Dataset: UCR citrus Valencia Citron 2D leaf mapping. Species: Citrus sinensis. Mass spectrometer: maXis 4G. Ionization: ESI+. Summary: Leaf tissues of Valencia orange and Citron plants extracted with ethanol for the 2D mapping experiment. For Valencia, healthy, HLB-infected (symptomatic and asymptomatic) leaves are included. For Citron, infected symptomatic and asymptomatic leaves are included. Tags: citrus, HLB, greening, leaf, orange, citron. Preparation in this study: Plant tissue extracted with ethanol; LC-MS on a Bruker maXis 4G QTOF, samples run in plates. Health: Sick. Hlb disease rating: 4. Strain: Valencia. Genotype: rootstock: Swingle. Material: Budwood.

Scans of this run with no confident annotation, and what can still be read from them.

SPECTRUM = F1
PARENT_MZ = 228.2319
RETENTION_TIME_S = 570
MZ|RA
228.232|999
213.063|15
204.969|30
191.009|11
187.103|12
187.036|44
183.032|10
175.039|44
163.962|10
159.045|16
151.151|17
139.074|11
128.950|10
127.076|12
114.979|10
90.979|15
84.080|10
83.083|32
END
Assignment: Ion formula probably C14H30NO+. A better scan would help confirm this.

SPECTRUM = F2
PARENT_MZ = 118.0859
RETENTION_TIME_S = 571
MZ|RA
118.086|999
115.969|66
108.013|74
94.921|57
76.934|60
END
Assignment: Ion formula probably C5H12NO2+.

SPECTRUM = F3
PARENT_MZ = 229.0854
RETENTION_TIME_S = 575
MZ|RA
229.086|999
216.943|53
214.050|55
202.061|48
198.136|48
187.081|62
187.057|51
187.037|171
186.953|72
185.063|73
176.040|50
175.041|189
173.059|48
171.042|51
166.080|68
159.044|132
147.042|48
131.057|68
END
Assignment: C14H13O3+; most likely C14H12O3 as [M+H]+. No structure assigned.

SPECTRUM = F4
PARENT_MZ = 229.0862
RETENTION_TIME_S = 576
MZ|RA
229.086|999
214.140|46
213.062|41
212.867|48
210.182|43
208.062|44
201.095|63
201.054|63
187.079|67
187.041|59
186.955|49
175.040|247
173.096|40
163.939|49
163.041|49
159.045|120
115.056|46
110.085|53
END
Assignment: Composition C14H13O3+; not identified further.

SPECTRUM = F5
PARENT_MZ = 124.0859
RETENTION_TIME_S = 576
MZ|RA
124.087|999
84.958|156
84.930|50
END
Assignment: Composition C6H10N3+; not identified further. A better scan would help confirm this.

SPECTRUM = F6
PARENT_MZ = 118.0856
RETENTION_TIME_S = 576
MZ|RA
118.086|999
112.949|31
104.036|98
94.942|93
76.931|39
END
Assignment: Ion formula probably C5H12NO2+. A better scan would help confirm this.

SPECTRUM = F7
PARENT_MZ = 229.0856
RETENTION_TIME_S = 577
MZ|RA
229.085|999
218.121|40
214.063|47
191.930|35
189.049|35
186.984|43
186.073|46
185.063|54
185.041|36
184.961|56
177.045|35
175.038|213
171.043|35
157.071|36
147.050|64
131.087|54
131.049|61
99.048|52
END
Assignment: Ion formula probably C14H13O3+.

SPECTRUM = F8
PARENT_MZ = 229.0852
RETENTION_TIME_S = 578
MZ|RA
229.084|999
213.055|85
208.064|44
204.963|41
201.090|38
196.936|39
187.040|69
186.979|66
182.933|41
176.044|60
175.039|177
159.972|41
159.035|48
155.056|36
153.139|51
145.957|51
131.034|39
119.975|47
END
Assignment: Ion formula probably C14H13O3+.
